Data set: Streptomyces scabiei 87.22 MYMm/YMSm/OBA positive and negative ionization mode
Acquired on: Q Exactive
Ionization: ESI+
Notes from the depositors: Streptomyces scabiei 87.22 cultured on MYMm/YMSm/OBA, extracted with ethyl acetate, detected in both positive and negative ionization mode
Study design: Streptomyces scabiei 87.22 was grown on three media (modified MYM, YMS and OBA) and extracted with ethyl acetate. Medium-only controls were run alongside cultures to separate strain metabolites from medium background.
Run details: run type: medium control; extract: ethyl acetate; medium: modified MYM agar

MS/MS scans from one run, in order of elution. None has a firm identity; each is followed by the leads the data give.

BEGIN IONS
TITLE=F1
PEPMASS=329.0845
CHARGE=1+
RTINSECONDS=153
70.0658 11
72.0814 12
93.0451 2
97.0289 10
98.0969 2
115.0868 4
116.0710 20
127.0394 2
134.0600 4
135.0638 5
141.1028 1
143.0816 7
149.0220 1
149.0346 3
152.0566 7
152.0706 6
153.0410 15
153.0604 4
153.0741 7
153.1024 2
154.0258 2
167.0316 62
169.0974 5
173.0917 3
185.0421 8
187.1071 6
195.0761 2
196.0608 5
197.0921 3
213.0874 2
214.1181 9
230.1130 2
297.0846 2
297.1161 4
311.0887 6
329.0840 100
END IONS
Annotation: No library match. No confident formula. Losses from the precursor: C6H10O5 to 167.0316. Low-mass fragments fit 152.0706 C8H10NO2+, 143.0816 C6H11N2O2+, 134.0600 C8H8NO+, 116.0710 C5H10NO2+, 115.0868 C5H11N2O+, 97.0289 C5H5O2+.

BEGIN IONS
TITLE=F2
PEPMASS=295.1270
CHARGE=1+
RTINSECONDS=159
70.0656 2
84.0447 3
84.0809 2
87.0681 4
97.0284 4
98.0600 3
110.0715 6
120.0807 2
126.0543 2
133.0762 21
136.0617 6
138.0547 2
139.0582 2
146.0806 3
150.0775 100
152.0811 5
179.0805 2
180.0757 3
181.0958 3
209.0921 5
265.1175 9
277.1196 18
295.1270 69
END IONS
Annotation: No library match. No confident formula. Low-mass fragments fit 150.0775 C6H8N5+, 136.0617 C5H6N5+, 133.0762 C8H9N2+, 110.0715 C5H8N3+.

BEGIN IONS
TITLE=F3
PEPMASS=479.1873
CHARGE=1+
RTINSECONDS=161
84.0450 9 C4H6NO+
96.0449 9 C5H6NO+
98.0605 5 C5H8NO+
109.0288 2
126.0551 26 C6H8NO2+
136.0619 11
138.0550 100 C7H8NO2+
144.0656 16 C6H10NO3+
168.0656 22 C8H10NO3+
186.0761 20 C8H12NO4+
204.0867 37 C8H14NO5+
268.1041 3
END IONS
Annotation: [M+H-H2O]+ of C19H32N2O13; probably (NAG)(NAM)-None, CC(=O)NC1C(OC2C(CO)OC(O)C(NC(C)=O)C2OC(C)C(=O)O)OC(CO)C(O)C1O or a near isomer. Likely class: Organooxygen compounds. Estimated probability 0.82.
Chance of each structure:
- (NAG)(NAM)-None, CC(=O)NC1C(OC2C(CO)OC(O)C(NC(C)=O)C2OC(C)C(=O)O)OC(CO)C(O)C1O as [M+H-H2O]+, p=24%
- (NAG)(anNAM)-None, CC(=O)NC1C(OC2C3COC(O3)C(NC(C)=O)C2OC(C)C(=O)O)OC(CO)C(O)C1O as [M+H]+, p=7%
- beta-MurNAc-(1->4)-GlcpNAc, CC(=O)NC1C(O)OC(CO)C(OC2OC(CO)C(O)C(OC(C)C(=O)O)C2NC(C)=O)C1O as [M+H-H2O]+, p=7%
- CC(=O)NC1C(OC(=O)C(C)OC2C(O)C(CO)OC(O)C2NC(C)=O)OC(CO)C(O)C1O as [M+H-H2O]+, p=3%
- something else, p=59%

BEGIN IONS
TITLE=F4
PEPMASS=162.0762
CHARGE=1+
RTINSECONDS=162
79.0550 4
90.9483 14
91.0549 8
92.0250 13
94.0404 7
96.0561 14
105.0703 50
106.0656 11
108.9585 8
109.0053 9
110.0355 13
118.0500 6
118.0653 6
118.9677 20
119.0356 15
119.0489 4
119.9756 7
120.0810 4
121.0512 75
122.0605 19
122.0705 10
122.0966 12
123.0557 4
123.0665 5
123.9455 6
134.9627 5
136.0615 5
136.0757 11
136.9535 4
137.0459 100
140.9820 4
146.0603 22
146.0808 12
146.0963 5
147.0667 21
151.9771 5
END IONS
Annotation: The ion is C6H12NO4+. This scan alone may not settle the call. Some main peaks are unassigned, so the spectrum may be mixed.

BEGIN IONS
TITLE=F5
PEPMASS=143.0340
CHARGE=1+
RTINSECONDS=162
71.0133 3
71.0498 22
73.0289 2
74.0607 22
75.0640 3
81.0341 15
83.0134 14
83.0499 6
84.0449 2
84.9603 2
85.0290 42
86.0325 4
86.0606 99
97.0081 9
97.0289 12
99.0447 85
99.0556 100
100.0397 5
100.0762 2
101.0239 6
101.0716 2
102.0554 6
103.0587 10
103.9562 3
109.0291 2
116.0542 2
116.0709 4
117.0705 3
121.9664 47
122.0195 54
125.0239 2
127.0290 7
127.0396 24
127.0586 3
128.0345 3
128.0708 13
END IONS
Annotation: The ion is C6H7O4+. Some main peaks are unassigned, so the spectrum may be mixed.

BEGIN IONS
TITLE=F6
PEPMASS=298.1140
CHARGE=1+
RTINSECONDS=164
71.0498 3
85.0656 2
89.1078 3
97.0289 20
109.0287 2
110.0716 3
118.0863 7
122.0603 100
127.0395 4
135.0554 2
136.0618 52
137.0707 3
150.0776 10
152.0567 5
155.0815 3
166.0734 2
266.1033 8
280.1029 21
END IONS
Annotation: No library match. Candidate ion formulas, none certain: C11H16N5O5+ (76% of fragment height). If right, neutral C11H15N5O5, [M+H]+. If C11H16N5O5+: main product ions: 152.0567 C5H6N5O+, 150.0776 C6H8N5+, 136.0618 C5H6N5+, 122.0603 C7H8NO+, 118.0863 C5H12NO2+, 97.0289 C5H5O2+. Losses from the precursor: H2O to 280.1029, C6H10O5 to 136.0618.

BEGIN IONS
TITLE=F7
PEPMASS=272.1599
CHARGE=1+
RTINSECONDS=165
70.0658 100 C4H8N+
72.0815 5 C4H10N+
127.0868 82 C6H11N2O+
128.0708 2
155.0816 49 C7H11N2O2+
173.0922 5 C7H13N2O3+ loss of C5H9NO
175.1191 7
201.1233 2
215.1391 19 C10H19N2O3+ loss of C2H3NO
226.1549 2
255.1325 4
272.1604 14 C12H22N3O4+ precursor
END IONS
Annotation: Tentatively Gly-Pro-Val, CC(C)C(NC(=O)C1CCCN1C(=O)CN)C(=O)O or a related isomer (C12H21N3O4, [M+H]+). Likely class: Polypeptides. Estimated probability 0.68.
Chance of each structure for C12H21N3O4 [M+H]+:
- Gly-Pro-Val, CC(C)C(NC(=O)C1CCCN1C(=O)CN)C(=O)O, p=68%
- something else, p=32%

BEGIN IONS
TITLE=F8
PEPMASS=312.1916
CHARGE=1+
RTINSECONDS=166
70.0659 100 C4H8N+
72.0815 19 C4H10N+
81.0340 3
97.0288 5 C5H5O2+
98.0605 8 C5H8NO+
116.0709 23 C5H10NO2+
123.0919 4
126.0552 3
136.0618 78
150.0776 4
169.1336 23 C9H17N2O+
197.1286 34 C10H17N2O2+
212.1392 2
213.1234 74 C10H17N2O3+ loss of C5H9NO
213.1443 3
280.1039 41
294.1190 4
312.1915 15 C15H26N3O4+ precursor
END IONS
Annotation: [M+H]+ of C15H25N3O4; probably Val-pro-pro, CC(C)C(N)C(=O)N1CCCC1C(=O)N1CCCC1C(=O)O or a near isomer. Likely class: Polypeptides. Estimated probability 0.71.
Chance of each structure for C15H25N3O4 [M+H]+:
- Val-pro-pro, CC(C)C(N)C(=O)N1CCCC1C(=O)N1CCCC1C(=O)O, p=71%
- something else, p=29%

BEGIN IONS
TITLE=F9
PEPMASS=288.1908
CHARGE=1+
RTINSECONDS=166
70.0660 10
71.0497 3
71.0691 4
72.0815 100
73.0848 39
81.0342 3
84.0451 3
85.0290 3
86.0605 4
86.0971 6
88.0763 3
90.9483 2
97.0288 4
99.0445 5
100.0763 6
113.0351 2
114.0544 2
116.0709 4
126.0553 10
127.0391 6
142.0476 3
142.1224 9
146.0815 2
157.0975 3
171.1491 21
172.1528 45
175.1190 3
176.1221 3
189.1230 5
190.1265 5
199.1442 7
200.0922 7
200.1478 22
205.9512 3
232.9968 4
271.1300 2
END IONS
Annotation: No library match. No confident formula. Low-mass fragments fit 171.1491 C9H19N2O+, 127.0391 C6H7O3+, 126.0553 C6H8NO2+, 100.0763 C5H10NO+.

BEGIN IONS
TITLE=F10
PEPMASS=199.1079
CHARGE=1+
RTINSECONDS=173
70.0294 5 C3H4NO+
70.0658 16 C4H8N+
72.0815 81 C4H10N+
74.0607 2
84.0450 25 C4H6NO+
86.0606 7 C4H8NO+
86.0970 35 C5H12N+
87.0558 4
96.0448 4 C5H6NO+
102.0553 6 C4H8NO2+ loss of C5H7NO
112.0762 3
113.0712 4
114.0553 6 C5H8NO2+ loss of C4H7NO
116.0345 24 C4H6NO3+ loss of C5H9N
119.0858 2
128.1072 6 C7H14NO+ loss of C2HNO2
130.0500 14 C5H8NO3+ loss of C4H7N
131.0856 4
142.0499 3
145.1011 10
155.0816 2
155.1178 12 C8H15N2O+ loss of CO2
155.9746 2
156.1018 4 C8H14NO2+ loss of HNCO
159.0765 55 C6H11N2O3+ loss of C3H4
159.1166 9
172.0966 2
173.0919 2
173.1286 18
177.9558 2
183.0766 5 C8H11N2O3+ loss of CH4
184.0969 100
END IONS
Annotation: The ion is C9H15N2O3+. Estimated probability 0.99.

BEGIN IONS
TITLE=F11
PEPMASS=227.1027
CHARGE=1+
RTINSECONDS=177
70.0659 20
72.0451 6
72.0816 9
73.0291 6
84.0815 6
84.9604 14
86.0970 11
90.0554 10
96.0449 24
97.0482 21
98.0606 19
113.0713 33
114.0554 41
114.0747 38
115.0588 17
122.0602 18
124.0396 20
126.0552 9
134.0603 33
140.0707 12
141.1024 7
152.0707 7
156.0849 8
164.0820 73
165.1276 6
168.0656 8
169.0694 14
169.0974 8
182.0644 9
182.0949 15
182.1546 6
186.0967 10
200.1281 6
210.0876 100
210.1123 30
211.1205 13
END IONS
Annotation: Ion formula probably C10H15N2O4+. This ion alone may not settle the call.

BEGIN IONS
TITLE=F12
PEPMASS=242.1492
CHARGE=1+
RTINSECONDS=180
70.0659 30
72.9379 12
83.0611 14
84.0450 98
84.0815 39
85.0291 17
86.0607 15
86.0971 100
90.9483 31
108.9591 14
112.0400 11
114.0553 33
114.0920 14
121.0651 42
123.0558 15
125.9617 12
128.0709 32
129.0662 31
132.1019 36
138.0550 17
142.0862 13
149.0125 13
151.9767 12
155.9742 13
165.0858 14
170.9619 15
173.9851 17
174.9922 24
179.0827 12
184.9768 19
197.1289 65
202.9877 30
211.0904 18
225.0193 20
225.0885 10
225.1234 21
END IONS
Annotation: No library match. Candidate ion formulas, none certain: C11H20N3O3+ (57% of fragment height). If right, neutral C11H19N3O3, [M+H]+. If C11H20N3O3+: fragment formulas: 225.1234 C11H17N2O3+, 197.1289 C10H17N2O2+, 179.0827 C9H11N2O2+, 142.0862 C7H12NO2+, 138.0550 C7H8NO2+, 132.1019 C6H14NO2+, 129.0662 C5H9N2O2+, 128.0709 C6H10NO2+, 123.0558 C6H7N2O+, 121.0651 C8H9O+, 114.0920 C6H12NO+, 114.0553 C5H8NO2+, 112.0400 C5H6NO2+, 86.0971 C5H12N+, 86.0607 C4H8NO+, 85.0291 C4H5O2+, 84.0815 C5H10N+, 84.0450 C4H6NO+, 83.0611 C4H7N2+, 70.0659 C4H8N+. Losses from the precursor: NH3 to 225.1234, CH3NO to 197.1289.

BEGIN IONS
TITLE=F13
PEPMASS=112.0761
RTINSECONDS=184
70.0658 9 C4H8N+ loss of C2H2O
70.9425 1
75.0103 1
83.0371 2
84.0156 1
84.0450 4 C4H6NO+ loss of C2H4
84.0814 7 C5H10N+ loss of CO
88.9530 1
94.0292 3
94.0656 14 C6H8N+ loss of H2O
95.0245 2
95.0496 14 C6H7O+ loss of NH3
97.0525 1
112.0760 100 C6H10NO+ precursor
END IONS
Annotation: C6H10NO+; most likely C6H9NO as [M+H]+. No structure assigned. Estimated probability 0.87.
Chance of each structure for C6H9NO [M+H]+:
- 5-Imino-2-methyl-1-cyclopenten-1-ol, CC1=C(O)C(=N)CC1, p=6%
- 3-methyl-3,4-dihydro-1H-pyridin-2-one, CC1CC=CNC1=O, p=4%
- 3-amino-2-methylcyclopent-2-en-1-one, CC1=C(N)CCC1=O, p=3%
- something else, p=87%

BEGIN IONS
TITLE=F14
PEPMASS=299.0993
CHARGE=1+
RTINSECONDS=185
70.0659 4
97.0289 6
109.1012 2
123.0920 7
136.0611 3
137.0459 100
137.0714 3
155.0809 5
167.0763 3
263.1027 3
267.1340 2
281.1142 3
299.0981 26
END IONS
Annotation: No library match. No confident formula. Losses from the precursor: C6H10O5 to 137.0459. Low-mass fragments fit 137.0459 C5H5N4O+, 123.0920 C7H11N2+, 97.0289 C5H5O2+.

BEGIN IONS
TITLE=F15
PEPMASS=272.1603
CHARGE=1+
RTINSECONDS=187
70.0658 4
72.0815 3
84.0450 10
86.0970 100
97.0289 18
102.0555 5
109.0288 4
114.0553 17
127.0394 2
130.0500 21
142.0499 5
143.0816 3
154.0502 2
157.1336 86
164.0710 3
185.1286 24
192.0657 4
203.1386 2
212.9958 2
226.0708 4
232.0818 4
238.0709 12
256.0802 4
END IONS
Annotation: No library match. Candidate ion formulas, none certain: C12H22N3O4+ (70% of fragment height). If right, neutral C12H21N3O4, [M+H]+. If C12H22N3O4+: fragment formulas: 185.1286 C9H17N2O2+, 157.1336 C8H17N2O+, 142.0499 C6H8NO3+, 130.0500 C5H8NO3+, 114.0553 C5H8NO2+, 109.0288 C6H5O2+, 102.0555 C4H8NO2+, 97.0289 C5H5O2+, 86.0970 C5H12N+, 84.0450 C4H6NO+, 70.0658 C4H8N+.

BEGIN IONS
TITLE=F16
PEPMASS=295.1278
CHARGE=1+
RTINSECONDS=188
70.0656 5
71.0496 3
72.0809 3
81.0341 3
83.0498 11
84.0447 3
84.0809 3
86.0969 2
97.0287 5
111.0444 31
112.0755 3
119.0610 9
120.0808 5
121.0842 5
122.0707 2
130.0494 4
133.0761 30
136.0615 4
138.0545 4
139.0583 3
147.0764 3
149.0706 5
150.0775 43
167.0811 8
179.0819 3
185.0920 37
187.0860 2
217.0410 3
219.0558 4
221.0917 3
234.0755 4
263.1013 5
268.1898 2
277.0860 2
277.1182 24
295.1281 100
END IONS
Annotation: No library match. Candidate ion formulas, none certain: C9H20ClN6O3+ (77% of fragment height). Losses from the precursor: H2O to 277.1182, CH4O to 263.1013, C6H10O4 to 149.0706, C6H10O5 to 133.0761. Low-mass fragments fit 150.0775 C6H8N5+, 147.0764 C5H11N2O3+, 136.0615 C5H6N5+, 133.0761 C8H9N2+, 120.0808 C8H10N+, 119.0610 C7H7N2+, 112.0755 C6H10NO+, 111.0444 C6H7O2+, 97.0287 C5H5O2+, 86.0969 C5H12N+, 84.0809 C5H10N+, 84.0447 C4H6NO+, 81.0341 C5H5O+, 72.0809 C4H10N+, 71.0496 C4H7O+, 70.0656 C4H8N+.
